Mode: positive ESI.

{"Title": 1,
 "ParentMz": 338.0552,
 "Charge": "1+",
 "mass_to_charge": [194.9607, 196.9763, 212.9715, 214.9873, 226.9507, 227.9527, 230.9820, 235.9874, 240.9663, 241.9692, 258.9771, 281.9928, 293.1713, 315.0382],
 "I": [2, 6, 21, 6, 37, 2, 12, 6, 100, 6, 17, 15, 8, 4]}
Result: Reads as inorganic or metal-containing ion. Observed at 4.4 min.

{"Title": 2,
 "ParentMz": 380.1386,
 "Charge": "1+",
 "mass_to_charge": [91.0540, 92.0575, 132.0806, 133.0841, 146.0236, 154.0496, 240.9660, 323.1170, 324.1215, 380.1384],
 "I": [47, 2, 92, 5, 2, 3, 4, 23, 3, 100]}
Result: Likely Benzomalvin B, CN1C(=O)c2ccccc2-n2c(nc3ccccc3c2=O)C1=Cc1ccccc1 (C24H17N3O2, [M+H]+). Likely class: Pyrimidodiazepines. Observed at 4.4 min.
Peak assignments: 91.0540: C7H7+ benzyl/tropylium; 132.0806: C9H10N+; 323.1170: C22H15N2O+; 380.1384: C24H18N3O2+ (precursor)
Candidates for C24H17N3O2 [M+H]+, with the chance of each: Benzomalvin B, CN1C(=O)c2ccccc2-n2c(nc3ccccc3c2=O)C1=Cc1ccccc1: 0.73; not listed: 0.27

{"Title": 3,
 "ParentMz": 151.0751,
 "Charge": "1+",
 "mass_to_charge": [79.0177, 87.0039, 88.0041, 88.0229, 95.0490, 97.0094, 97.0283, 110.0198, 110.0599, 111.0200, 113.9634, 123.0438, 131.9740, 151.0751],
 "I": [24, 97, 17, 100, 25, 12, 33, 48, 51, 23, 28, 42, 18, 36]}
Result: The ion is C9H11O2+. A better scan would help confirm this. Some main peaks are unassigned, so the spectrum may be mixed. Observed at 4.4 min.

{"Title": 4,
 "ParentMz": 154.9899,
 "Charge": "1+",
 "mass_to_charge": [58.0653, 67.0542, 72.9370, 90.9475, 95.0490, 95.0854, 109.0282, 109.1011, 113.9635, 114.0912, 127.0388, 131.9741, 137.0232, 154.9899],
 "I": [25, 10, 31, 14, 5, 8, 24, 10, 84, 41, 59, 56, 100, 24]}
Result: Likely iron adduct ion: FeC4H7N2O+. Observed at 4.5 min.

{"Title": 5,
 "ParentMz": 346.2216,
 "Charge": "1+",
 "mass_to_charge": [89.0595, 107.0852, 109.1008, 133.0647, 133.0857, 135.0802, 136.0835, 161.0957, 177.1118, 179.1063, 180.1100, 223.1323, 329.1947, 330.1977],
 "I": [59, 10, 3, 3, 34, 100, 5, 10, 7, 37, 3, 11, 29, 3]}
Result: Tentatively Cc1ccc(OCCOCCOCCOCCOCCO)cc1 or a related isomer (C17H28O6, [M+NH4]+). Observed at 4.5 min.
Peak assignments: 89.0595: C4H9O2+; 107.0852: C8H11+; 133.0857: C6H13O3+; 135.0802: C9H11O+; 161.0957: C11H13O+; 177.1118: C8H17O4+; 179.1063: C11H15O2+; 329.1947: C17H29O6+
Candidates for C17H28O6 [M+NH4]+, with the chance of each: Cc1ccc(OCCOCCOCCOCCOCCO)cc1: 0.33; Cc1cccc(OCCOCCOCCOCCOCCO)c1 (in silico): 0.04; Cc1ccccc1OCCOCCOCCOCCOCCO (in silico): 0.03; not listed: 0.60

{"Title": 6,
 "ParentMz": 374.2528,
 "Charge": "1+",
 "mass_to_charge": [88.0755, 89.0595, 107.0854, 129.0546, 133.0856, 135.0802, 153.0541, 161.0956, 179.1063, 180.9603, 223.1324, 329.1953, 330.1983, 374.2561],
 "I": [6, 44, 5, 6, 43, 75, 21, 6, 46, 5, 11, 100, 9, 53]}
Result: Losses from the precursor: C2H7N to 329.1953. Formula candidates: C19H36NO6+ (82% of fragment height). Assuming C19H36NO6+: peaks explained: 329.1953 C17H29O6+, 179.1063 C11H15O2+, 161.0956 C11H13O+, 153.0541 C8H9O3+, 135.0802 C9H11O+, 133.0856 C6H13O3+, 129.0546 C6H9O3+, 107.0854 C8H11+, 89.0595 C4H9O2+, 88.0755 C4H10NO+. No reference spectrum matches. Observed at 4.5 min.

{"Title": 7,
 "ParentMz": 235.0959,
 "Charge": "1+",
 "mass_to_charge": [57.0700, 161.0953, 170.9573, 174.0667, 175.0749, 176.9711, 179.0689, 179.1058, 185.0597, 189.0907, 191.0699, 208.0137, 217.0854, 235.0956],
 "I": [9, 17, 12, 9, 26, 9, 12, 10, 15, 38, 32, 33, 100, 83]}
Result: Ion C13H15O4+, likely [M+H]+ of C13H14O4; structure open. Observed at 4.5 min.
Peak assignments: 57.0700: C4H9+; 161.0953: C11H13O+; 175.0749: C11H11O2+; 179.1058: C11H15O2+; 185.0597: C12H9O2+; 189.0907: C12H13O2+; 191.0699: C11H11O3+; 217.0854: C13H13O3+; 235.0956: C13H15O4+ (precursor)

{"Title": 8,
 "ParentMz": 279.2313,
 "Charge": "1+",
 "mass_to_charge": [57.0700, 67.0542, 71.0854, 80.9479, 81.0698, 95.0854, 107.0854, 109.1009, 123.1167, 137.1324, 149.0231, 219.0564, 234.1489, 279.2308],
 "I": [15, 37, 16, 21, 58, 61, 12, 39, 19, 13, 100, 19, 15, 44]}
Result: The ion is C18H31O2+. May be an in-source fragment. Observed at 4.5 min.
Peak assignments: 57.0700: C4H9+; 67.0542: C5H7+; 71.0854: C5H11+; 81.0698: C6H9+; 95.0854: C7H11+; 107.0854: C8H11+; 109.1009: C8H13+; 123.1167: C9H15+; 137.1324: C10H17+; 279.2308: C18H31O2+ (precursor)

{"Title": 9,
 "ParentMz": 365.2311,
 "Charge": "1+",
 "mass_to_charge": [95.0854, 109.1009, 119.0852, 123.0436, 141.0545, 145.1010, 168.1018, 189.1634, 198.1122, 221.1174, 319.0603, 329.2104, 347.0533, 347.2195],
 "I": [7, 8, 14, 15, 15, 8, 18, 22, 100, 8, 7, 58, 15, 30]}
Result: Ion C21H33O5+, likely [M+H]+ of C21H32O5; structure open. Observed at 4.5 min.

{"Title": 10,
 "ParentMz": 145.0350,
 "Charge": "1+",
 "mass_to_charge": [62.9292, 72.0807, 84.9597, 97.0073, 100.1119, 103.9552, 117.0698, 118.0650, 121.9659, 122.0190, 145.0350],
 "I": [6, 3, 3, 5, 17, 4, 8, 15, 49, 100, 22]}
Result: No formula scored well. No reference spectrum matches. Observed at 4.5 min.

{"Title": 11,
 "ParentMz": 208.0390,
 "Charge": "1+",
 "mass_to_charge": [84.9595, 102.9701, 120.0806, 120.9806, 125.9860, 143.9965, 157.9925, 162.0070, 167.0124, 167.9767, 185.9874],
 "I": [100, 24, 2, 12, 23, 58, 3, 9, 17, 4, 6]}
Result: Likely calcium adduct ion: CaC7H10N3O2+. Observed at 4.5 min.

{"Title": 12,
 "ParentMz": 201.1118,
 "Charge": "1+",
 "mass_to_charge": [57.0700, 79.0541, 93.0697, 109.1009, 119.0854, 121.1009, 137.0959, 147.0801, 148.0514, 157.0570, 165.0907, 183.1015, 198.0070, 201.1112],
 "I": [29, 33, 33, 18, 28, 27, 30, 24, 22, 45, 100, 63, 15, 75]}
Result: Ion C10H17O4+, likely [M+H]+ of C10H16O4; structure open. Observed at 4.6 min.
Peak assignments: 57.0700: C4H9+; 79.0541: C6H7+; 93.0697: C7H9+; 109.1009: C8H13+; 119.0854: C9H11+; 121.1009: C9H13+; 137.0959: C9H13O+; 147.0801: C10H11O+; 165.0907: C10H13O2+; 183.1015: C10H15O3+; 201.1112: C10H17O4+ (precursor)

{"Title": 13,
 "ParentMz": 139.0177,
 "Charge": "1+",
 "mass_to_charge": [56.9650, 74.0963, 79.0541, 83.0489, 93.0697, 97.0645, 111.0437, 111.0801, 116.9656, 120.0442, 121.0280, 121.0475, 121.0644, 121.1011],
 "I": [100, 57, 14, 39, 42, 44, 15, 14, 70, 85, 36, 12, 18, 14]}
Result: Likely calcium adduct ion: CaC4H7N2O+. A better scan would help confirm this. Observed at 4.6 min.

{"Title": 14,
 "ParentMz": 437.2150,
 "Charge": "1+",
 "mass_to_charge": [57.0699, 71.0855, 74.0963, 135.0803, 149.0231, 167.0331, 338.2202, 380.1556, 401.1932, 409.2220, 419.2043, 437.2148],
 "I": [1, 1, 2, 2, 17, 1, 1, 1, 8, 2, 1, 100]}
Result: [M+Na]+ of C22H30N4O4; probably Tentoxin, CC(C)CC1NC(=O)C(C)N(C)C(=O)CNC(=O)C(=Cc2ccccc2)N(C)C1=O or a near isomer. A better scan would help confirm this. Observed at 4.6 min.
Peak assignments: 57.0699: C4H9+; 71.0855: C5H11+; 74.0963: C4H12N+; 135.0803: C9H11O+; 149.0231: C8H5O3+; 338.2202: C19H29N3NaO+; 419.2043: C22H28N4NaO3+; 437.2148: C22H30N4NaO4+ (precursor)
Candidates for C22H30N4O4 [M+Na]+, with the chance of each: Tentoxin, CC(C)CC1NC(=O)C(C)N(C)C(=O)CNC(=O)C(=Cc2ccccc2)N(C)C1=O: 0.75; not listed: 0.25

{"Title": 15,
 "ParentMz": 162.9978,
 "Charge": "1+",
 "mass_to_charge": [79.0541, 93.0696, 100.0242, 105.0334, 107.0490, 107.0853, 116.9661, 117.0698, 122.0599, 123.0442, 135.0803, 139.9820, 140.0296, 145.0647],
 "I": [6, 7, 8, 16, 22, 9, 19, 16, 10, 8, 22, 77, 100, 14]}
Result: No formula scored well. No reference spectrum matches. Observed at 4.6 min.

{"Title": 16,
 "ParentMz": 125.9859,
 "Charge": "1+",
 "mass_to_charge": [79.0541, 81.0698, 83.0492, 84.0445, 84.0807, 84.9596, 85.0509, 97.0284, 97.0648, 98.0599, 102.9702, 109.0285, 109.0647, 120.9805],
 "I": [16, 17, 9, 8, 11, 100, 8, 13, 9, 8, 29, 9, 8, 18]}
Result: Likely calcium adduct ion: CaC3H4NO2+. Observed at 4.6 min.

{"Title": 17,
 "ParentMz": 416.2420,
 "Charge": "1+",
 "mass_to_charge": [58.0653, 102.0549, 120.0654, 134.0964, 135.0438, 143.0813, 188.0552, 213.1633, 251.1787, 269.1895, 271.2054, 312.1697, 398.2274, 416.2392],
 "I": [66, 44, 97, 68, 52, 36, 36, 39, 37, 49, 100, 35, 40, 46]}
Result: Ion C24H34NO5+, likely [M+H]+ of C24H33NO5; structure open. A better scan would help confirm this. Observed at 4.6 min.
Peak assignments: 58.0653: C3H8N+; 102.0549: C4H8NO2+; 120.0654: C4H10NO3+; 134.0964: C9H12N+; 135.0438: C8H7O2+; 188.0552: C7H10NO5+; 213.1633: C16H21+; 251.1787: C19H23+; 269.1895: C19H25O+; 271.2054: C19H27O+; 416.2392: C24H34NO5+ (precursor)

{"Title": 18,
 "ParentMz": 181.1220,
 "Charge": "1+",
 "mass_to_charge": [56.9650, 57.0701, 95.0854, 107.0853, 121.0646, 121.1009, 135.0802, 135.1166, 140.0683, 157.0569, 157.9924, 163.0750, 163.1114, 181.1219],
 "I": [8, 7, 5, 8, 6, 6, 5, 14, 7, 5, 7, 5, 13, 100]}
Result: Tentatively Dihydroactinidiolide, CC1(C)CCCC2(C)OC(=O)C=C12 (C11H16O2, [M+H]+). Observed at 4.6 min.
Peak assignments: 57.0701: C4H9+; 95.0854: C7H11+; 107.0853: C8H11+; 121.0646: C8H9O+; 121.1009: C9H13+; 135.0802: C9H11O+; 135.1166: C10H15+; 163.1114: C11H15O+; 181.1219: C11H17O2+ (precursor)
Candidates for C11H16O2 [M+H]+, with the chance of each: Dihydroactinidiolide, CC1(C)CCCC2(C)OC(=O)C=C12: 0.57; 6,6,8-trimethyl-2-oxabicyclo[3.3.1]non-7-en-3-one, CC1=CC(C)(C)C2CC(=O)OC1C2: 0.03; 5-(but-3-en-1-yl)-3-propylfuran-2(5H)-one, C=CCCC1C=C(CCC)C(=O)O1: 0.03; not listed: 0.37

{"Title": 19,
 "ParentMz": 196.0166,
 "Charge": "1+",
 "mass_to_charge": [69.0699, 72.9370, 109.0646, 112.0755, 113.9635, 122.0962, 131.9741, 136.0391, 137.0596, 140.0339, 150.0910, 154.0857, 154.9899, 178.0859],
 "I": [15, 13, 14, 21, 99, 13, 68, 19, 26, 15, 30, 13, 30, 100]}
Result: No formula scored well. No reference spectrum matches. Observed at 4.6 min.

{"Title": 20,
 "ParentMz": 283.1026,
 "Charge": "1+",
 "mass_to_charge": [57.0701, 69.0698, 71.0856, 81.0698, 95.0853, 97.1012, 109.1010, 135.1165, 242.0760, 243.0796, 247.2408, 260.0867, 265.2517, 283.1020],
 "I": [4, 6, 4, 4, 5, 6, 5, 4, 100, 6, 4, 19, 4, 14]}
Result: Low-mass fragments fit 69.0698 C5H9+. Formula candidates: C14H20ClN2S+ (72% of fragment height). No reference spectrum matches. Observed at 4.7 min.

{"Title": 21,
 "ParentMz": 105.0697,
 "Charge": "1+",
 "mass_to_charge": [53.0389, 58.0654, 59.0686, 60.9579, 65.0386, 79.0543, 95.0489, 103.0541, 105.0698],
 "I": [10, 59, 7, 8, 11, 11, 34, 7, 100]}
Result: The ion is C8H9+. Observed at 4.7 min.

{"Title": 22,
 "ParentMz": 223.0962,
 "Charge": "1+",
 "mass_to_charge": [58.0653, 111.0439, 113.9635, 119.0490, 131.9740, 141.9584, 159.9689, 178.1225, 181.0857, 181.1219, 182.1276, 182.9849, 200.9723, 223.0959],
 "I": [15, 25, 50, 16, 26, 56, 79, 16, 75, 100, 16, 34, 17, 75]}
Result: Ion C12H15O4+, likely [M+H]+ of C12H14O4; structure open. Some main peaks are unassigned, so the spectrum may be mixed. Observed at 4.7 min.

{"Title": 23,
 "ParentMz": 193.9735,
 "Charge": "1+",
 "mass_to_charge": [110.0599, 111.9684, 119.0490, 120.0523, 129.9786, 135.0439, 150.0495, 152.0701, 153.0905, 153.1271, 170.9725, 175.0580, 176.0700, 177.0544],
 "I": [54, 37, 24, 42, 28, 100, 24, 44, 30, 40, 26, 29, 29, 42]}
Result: No formula scored well. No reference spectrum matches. Observed at 4.7 min.

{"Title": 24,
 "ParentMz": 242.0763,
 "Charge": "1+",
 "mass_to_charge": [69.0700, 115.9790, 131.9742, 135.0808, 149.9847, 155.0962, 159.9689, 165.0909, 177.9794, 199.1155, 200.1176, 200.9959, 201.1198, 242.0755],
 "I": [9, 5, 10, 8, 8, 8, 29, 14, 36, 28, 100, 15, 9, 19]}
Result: No formula scored well. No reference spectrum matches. Observed at 4.7 min.

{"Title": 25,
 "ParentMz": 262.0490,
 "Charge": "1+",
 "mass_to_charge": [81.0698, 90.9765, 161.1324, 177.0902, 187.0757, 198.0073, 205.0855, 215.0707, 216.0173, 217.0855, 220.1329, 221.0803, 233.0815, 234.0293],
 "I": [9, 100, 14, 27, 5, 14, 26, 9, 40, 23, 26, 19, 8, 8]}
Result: Likely calcium adduct ion: CaC7H15N4O2Cl+. Observed at 4.7 min.

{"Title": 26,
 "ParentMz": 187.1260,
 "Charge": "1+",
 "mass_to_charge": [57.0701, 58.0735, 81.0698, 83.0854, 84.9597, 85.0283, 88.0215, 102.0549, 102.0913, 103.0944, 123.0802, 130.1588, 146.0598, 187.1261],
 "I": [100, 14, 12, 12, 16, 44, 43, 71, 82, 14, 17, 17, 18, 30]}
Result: Tentative composition C9H19N2S+. This spectrum alone may not be enough to confirm it. Some main peaks are unassigned, so the spectrum may be mixed. Observed at 4.8 min.

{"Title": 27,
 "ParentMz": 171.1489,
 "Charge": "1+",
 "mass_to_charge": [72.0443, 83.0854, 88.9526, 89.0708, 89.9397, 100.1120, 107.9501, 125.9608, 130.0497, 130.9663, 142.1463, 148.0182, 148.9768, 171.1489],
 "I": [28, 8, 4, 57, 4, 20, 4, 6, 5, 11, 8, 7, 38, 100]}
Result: Ion C9H19N2O+, likely [M+H]+ of C9H18N2O; structure open. Observed at 4.8 min.
Peak assignments: 72.0443: C3H6NO+; 83.0854: C6H11+; 89.0708: C3H9N2O+; 100.1120: C6H14N+; 171.1489: C9H19N2O+ (precursor)

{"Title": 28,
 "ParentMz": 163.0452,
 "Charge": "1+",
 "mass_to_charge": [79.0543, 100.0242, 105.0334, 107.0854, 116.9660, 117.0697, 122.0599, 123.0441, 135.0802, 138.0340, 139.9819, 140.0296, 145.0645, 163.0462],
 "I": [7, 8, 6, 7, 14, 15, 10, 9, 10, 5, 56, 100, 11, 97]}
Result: Low-mass fragments fit 117.0697 C9H9+. No formula scored well. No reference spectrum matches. Observed at 4.9 min.

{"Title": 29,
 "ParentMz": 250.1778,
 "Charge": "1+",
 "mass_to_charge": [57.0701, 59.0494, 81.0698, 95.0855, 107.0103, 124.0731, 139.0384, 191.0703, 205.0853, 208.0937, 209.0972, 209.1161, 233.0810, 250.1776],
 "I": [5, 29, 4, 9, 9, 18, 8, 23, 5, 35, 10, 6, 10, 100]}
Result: The ion is C13H25NNaO2+. Another ion of the same compound would help confirm this. Observed at 4.9 min.

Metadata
MS platform: Q Exactive
Extract: ethyl acetate
Method: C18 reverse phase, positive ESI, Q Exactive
Time: 3 weeks
Material: fungal culture extract
Run type: medium control
Study: Chemical and Genetic Fungal Diversity
Repository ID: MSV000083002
